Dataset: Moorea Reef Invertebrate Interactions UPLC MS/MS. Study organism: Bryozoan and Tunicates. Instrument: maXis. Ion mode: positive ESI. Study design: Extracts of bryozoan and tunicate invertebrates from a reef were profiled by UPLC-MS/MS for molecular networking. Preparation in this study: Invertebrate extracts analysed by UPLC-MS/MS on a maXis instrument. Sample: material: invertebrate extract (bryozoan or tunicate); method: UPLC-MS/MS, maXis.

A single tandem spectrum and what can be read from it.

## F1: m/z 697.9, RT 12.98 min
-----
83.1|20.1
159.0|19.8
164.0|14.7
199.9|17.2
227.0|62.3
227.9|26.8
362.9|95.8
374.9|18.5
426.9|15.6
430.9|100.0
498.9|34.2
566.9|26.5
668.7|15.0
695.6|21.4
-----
Reads as inorganic or metal-containing ion. (p = 0.65)
